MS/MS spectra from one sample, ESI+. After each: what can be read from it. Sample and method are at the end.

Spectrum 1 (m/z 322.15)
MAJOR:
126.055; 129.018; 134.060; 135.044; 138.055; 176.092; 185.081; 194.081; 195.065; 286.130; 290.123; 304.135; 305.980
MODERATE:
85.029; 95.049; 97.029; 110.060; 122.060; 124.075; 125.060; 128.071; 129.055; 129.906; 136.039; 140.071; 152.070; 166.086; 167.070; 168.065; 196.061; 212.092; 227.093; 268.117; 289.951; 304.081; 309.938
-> Low-mass fragments fit 140.071 C7H10NO2+, 129.055 C6H9O3+, 128.071 C6H10NO2+, 126.055 C6H8NO2+, 125.060 C7H9O2+, 122.060 C7H8NO+, 110.060 C6H8NO+, 97.029 C5H5O2+, 95.049 C6H7O+, 85.029 C4H5O2+. Formula: undetermined. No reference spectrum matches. Retention time: 62 s.

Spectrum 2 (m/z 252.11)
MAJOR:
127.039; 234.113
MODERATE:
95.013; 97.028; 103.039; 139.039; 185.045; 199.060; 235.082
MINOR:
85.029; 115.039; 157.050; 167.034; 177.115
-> Low-mass fragments fit 103.039 C4H7O3+. Formula: undetermined. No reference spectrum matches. Retention time: 59 s.

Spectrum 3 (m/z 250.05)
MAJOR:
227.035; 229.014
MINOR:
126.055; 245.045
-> Reads as metal adduct ion. Retention time: 63 s.

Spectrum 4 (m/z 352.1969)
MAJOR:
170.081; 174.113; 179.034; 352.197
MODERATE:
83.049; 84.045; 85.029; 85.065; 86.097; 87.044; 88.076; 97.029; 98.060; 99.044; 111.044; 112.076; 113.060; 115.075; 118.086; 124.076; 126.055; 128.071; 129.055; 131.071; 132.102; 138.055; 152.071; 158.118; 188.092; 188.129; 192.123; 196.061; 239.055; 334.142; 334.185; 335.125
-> Low-mass fragments fit 174.113 C8H16NO3+, 158.118 C8H16NO2+, 152.071 C8H10NO2+, 132.102 C6H14NO2+, 131.071 C6H11O3+, 129.055 C6H9O3+, 128.071 C6H10NO2+, 126.055 C6H8NO2+, 124.076 C7H10NO+, 118.086 C5H12NO2+, 115.075 C6H11O2+, 113.060 C6H9O2+, 112.076 C6H10NO+, 111.044 C6H7O2+, 99.044 C5H7O2+, 98.060 C5H8NO+, 97.029 C5H5O2+, 88.076 C4H10NO+, 87.044 C4H7O2+, 86.097 C5H12N+, 85.065 C5H9O+, 85.029 C4H5O2+, 84.045 C4H6NO+, 83.049 C5H7O+. Often a marker: 86.097 (leucine or isoleucine immonium), 84.045 (glutamate or glutamine fragment); isomers are possible. Formula: undetermined. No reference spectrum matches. Retention time: 56 s.

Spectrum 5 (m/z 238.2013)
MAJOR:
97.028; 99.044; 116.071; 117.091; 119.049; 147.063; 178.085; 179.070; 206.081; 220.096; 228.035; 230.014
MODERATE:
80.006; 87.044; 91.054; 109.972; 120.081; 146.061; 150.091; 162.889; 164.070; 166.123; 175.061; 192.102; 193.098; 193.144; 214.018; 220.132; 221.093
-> Formula: undetermined. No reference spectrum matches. Retention time: 61 s.

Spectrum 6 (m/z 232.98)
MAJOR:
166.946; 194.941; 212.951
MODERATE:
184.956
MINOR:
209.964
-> Reads as inorganic or metal-containing ion. Retention time: 64 s.

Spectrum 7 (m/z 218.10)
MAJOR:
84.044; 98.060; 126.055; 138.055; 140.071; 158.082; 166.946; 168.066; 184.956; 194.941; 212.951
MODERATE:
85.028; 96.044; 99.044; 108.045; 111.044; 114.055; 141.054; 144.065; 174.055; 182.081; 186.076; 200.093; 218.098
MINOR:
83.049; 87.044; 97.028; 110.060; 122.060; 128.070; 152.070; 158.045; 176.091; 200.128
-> Low-mass fragments fit 144.065 C6H10NO3+. Formula: undetermined. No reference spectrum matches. Retention time: 61 s.

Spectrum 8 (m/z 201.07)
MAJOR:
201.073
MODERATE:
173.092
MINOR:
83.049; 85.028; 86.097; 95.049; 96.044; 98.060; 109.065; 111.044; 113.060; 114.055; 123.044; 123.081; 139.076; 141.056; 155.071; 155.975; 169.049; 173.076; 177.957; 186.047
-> Low-mass fragments fit 139.076 C8H11O2+, 123.081 C8H11O+, 114.055 C5H8NO2+, 113.060 C6H9O2+, 111.044 C6H7O2+, 109.065 C7H9O+, 98.060 C5H8NO+, 95.049 C6H7O+, 86.097 C5H12N+, 85.028 C4H5O2+, 83.049 C5H7O+. Often a marker: 86.097 (leucine or isoleucine immonium); isomers are possible. Formula: undetermined. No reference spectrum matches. Retention time: 58 s.

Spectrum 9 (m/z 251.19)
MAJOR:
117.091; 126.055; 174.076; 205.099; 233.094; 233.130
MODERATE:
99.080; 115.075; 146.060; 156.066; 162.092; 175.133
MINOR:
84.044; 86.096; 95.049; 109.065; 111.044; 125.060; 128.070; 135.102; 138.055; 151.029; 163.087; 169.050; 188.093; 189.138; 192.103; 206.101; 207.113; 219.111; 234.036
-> Formula: undetermined. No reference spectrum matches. Retention time: 57 s.

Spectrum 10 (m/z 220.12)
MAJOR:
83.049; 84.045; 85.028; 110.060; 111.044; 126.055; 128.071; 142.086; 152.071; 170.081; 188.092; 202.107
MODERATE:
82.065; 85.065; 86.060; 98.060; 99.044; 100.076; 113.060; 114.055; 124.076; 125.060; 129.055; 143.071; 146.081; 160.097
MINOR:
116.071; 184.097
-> Low-mass fragments fit 160.097 C7H14NO3+, 152.071 C8H10NO2+, 146.081 C6H12NO3+, 143.071 C7H11O3+, 142.086 C7H12NO2+, 128.071 C6H10NO2+, 114.055 C5H8NO2+, 100.076 C5H10NO+, 99.044 C5H7O2+, 98.060 C5H8NO+, 86.060 C4H8NO+, 85.065 C5H9O+, 85.028 C4H5O2+, 84.045 C4H6NO+, 83.049 C5H7O+, 82.065 C5H8N+. Often a marker: 84.045 (glutamate or glutamine fragment); isomers are possible. Formula: undetermined. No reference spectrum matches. Retention time: 61 s.

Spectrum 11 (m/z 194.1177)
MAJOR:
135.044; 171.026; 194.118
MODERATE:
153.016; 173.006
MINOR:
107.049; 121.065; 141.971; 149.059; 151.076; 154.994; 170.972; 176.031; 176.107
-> Low-mass fragments fit 107.049 C7H7O+. Formula: undetermined. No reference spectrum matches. Retention time: 64 s.

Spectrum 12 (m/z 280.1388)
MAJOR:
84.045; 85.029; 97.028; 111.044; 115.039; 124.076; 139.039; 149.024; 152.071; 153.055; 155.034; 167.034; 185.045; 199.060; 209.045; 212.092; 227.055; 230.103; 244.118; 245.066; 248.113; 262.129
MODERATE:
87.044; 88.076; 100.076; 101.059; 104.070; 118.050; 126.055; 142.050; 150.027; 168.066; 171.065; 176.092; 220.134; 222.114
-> Low-mass fragments fit 152.071 C8H10NO2+, 118.050 C4H8NO3+, 115.039 C5H7O3+, 104.070 C4H10NO2+, 100.076 C5H10NO+, 88.076 C4H10NO+, 87.044 C4H7O2+, 85.029 C4H5O2+, 84.045 C4H6NO+. Often a marker: 84.045 (glutamate or glutamine fragment); isomers are possible. Formula: undetermined. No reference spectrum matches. Retention time: 58 s.

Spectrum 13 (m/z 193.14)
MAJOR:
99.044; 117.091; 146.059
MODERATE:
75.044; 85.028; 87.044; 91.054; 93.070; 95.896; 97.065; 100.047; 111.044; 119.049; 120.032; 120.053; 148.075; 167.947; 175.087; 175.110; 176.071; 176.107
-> Formula: undetermined. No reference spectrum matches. Retention time: 60 s.

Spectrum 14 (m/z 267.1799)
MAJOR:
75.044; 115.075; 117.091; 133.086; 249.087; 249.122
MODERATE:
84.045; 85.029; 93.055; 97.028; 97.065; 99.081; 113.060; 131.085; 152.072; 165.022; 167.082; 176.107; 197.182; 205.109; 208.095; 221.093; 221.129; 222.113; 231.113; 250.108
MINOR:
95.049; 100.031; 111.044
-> Low-mass fragments fit 133.086 C6H13O3+, 117.091 C6H13O2+, 99.081 C6H11O+, 97.065 C6H9O+, 93.055 C3H9O3+, 84.045 C4H6NO+, 75.044 C3H7O2+. Often a marker: 133.086 (polyethylene glycol unit); isomers are possible. Formula: undetermined. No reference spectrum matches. Retention time: 60 s.

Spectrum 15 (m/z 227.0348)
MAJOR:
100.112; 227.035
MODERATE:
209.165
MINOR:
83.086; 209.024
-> Formula: undetermined. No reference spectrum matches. Retention time: 63 s.

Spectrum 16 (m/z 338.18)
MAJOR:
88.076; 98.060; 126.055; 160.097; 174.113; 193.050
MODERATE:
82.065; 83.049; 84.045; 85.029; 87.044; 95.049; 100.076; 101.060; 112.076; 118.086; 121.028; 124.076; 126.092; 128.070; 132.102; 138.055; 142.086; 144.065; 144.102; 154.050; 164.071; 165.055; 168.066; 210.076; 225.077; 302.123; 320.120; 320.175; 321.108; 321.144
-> Low-mass fragments fit 174.113 C8H16NO3+, 168.066 C8H10NO3+, 160.097 C7H14NO3+, 144.102 C7H14NO2+, 144.065 C6H10NO3+, 142.086 C7H12NO2+, 138.055 C7H8NO2+, 126.092 C7H12NO+, 126.055 C6H8NO2+, 124.076 C7H10NO+, 118.086 C5H12NO2+, 112.076 C6H10NO+, 101.060 C5H9O2+, 100.076 C5H10NO+, 98.060 C5H8NO+, 95.049 C6H7O+, 88.076 C4H10NO+, 87.044 C4H7O2+, 85.029 C4H5O2+, 84.045 C4H6NO+, 83.049 C5H7O+, 82.065 C5H8N+. Formula: undetermined. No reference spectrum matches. Retention time: 60 s.

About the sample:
Source given for the study: environmental samples
Mass spectrometer: Q Exactive
Study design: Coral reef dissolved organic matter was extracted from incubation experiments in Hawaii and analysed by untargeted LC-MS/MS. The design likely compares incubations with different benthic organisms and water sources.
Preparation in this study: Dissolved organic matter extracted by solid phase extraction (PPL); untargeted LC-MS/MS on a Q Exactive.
This injection: material: coral reef dissolved organic matter (PPL extract); extract: solid phase extraction PPL; setting: coral reef incubation experiment
Data set: Coral reef DOM - REACTOME Hawaii 2017
Tags: Coral, Incubation, Marine DOM
